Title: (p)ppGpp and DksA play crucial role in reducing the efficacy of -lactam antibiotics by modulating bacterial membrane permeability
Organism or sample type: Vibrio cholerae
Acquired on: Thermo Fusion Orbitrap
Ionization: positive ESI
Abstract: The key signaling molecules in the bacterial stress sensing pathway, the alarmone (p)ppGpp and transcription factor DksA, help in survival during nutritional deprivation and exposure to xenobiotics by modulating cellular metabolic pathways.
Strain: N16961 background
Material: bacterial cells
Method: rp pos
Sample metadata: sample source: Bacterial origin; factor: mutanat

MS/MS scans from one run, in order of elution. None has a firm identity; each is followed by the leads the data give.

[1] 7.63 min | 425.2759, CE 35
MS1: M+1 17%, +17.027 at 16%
Top	70.0656 [C4H8N+]
High	310.2133 [C16H28N3O3+]; 211.1446 [C11H19N2O2+]; 183.1496 [C10H19N2O+]; 425.2779 [C21H37N4O5+ (precursor)]; 72.0811 [C4H10N+]; 116.0710 [C5H10NO2+]; 80.9480
Mid	150.0008; 149.9930
Best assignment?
Tentative composition C21H37N4O5+. (p = 0.78)

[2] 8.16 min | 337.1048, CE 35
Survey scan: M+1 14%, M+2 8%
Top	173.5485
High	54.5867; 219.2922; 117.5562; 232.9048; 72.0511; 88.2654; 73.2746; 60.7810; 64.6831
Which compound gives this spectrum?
Ion formula C15H22KO6+; adduct and structure open. This ion alone may not settle the call. Much of the strong signal is not assigned to this ion.

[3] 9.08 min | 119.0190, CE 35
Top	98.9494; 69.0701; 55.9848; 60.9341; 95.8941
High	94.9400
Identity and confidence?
Reads as inorganic or metal-containing ion. (p = 0.65) The spectrum may be mixed.
